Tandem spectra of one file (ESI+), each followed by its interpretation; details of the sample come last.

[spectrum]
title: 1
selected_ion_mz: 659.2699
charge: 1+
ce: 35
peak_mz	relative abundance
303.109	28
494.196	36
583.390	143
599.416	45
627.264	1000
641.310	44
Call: Not annotated. tR 65.2 min.

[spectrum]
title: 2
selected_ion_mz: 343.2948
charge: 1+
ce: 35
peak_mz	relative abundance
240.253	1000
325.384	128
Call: Tentative composition C19H39N2O3+. This scan alone may not settle the call. tR 65.5 min.

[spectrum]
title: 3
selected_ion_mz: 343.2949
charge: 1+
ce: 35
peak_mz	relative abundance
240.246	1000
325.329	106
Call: Tentative composition C19H39N2O3+. This scan alone may not settle the call. tR 65.5 min.

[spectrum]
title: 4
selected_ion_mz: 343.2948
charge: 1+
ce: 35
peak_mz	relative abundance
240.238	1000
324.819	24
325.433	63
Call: Tentative composition C19H39N2O3+. This scan alone may not settle the call. Some main peaks are unassigned, so the spectrum may be mixed. tR 65.6 min.

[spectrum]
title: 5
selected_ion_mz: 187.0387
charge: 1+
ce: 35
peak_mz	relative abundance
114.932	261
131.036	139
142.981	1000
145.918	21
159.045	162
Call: Likely inorganic or metal-containing ion. The spectrum may be mixed. tR 66.3 min.

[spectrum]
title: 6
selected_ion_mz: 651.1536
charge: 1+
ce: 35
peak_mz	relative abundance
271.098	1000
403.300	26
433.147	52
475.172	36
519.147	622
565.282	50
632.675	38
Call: Ranked ion formulas (unconfirmed): C22H36O20P+ 0.56; C27H32NaO17+ 0.42. The first would be C22H35O20P as [M+H]+. If C22H36O20P+: assigned ions: 519.147 C18H32O15P+, 433.147 C15H30O12P+, 271.098 C16H15O4+. tR 66.8 min.

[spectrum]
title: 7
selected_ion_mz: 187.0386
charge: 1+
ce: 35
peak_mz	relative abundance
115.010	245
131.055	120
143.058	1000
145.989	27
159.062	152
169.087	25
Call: Likely inorganic or metal-containing ion. This scan alone may not settle the call. tR 67.1 min.

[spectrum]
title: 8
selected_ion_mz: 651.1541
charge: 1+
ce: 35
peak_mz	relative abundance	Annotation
271.066	1000	C8H15O10+
272.053	159	C11H12O8+•
433.182	43
475.069	31
519.163	601
520.196	163
565.138	69
633.279	38
Call: The ion is C29H31O17+. This scan alone may not settle the call. tR 67.1 min.

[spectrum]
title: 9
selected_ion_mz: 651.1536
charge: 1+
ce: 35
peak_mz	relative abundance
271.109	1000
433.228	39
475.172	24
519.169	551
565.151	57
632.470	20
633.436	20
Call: The ion is C29H31O17+. This scan alone may not settle the call. Some main peaks are unassigned, so the spectrum may be mixed. tR 67.7 min.

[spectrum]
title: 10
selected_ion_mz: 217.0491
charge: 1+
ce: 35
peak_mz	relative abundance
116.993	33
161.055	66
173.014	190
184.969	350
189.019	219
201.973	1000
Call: The ion is C12H9O4+. This scan alone may not settle the call. Some main peaks are unassigned, so the spectrum may be mixed. tR 67.8 min.

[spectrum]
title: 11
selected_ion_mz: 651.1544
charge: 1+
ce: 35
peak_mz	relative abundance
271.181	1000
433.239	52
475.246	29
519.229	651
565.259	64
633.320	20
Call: The ion is C29H31O17+. This scan alone may not settle the call. Some main peaks are unassigned, so the spectrum may be mixed. tR 68.0 min.

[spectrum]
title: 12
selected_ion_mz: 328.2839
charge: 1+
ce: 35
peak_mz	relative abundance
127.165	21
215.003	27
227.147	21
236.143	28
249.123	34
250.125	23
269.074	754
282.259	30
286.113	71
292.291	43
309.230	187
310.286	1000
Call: Tentative composition C19H38NO3+. This scan alone may not settle the call. Some main peaks are unassigned, so the spectrum may be mixed. tR 68.9 min.

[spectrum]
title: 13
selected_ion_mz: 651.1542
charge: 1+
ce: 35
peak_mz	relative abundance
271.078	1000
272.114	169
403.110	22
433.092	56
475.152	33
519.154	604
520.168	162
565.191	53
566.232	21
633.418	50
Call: Ranked ion formulas (unconfirmed): C37H26F3N2O4S+ 0.32; C40H25F2N2O3S+ 0.31. tR 70.0 min.

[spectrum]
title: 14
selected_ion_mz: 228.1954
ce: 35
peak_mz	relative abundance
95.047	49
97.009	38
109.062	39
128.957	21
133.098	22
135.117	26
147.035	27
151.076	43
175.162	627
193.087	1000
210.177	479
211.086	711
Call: Tentative composition C13H26NO2+. Some main peaks are unassigned, so the spectrum may be mixed. tR 70.2 min.

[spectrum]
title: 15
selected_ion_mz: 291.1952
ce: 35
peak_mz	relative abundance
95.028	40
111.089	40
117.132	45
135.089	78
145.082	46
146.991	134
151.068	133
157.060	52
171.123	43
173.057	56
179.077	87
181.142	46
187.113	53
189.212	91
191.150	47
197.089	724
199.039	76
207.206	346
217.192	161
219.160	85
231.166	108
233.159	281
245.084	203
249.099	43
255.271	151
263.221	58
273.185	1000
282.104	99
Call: The ion is C18H27O3+. Some main peaks are unassigned, so the spectrum may be mixed. tR 70.2 min.

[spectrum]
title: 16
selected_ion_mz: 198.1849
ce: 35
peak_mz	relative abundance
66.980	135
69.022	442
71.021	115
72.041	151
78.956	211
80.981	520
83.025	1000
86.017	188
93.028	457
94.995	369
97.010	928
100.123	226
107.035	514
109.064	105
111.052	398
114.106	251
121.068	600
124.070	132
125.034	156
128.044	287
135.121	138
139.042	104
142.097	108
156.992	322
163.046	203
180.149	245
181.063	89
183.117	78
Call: No annotation. tR 70.3 min.

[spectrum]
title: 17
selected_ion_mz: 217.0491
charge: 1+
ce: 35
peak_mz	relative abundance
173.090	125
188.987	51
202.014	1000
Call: Tentative composition C12H9O4+. This scan alone may not settle the call. Some main peaks are unassigned, so the spectrum may be mixed. tR 71.4 min.

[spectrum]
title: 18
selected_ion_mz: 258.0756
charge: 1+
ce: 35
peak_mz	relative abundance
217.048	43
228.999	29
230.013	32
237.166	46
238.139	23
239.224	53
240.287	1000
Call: Tentative composition C14H12NO4+. This ion alone may not settle the call. Some main peaks are unassigned, so the spectrum may be mixed. tR 71.6 min.

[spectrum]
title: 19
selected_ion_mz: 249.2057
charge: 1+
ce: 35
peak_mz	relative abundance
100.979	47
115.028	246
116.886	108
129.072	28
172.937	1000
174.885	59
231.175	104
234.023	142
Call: Likely inorganic or metal-containing ion. This scan alone may not settle the call. tR 72.4 min.

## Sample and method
Listed for the study as a whole: Petroselinum crispum, blank sample
Instrument: LTQ-FT (Thermo Fisher Scientific)
Sample metadata: tissue: shoot; treatment: cultivation shelf grown; organism: Petroselinum crispum; cultivar: Paramount
Title: LC-MS analysis of parsley
Accession: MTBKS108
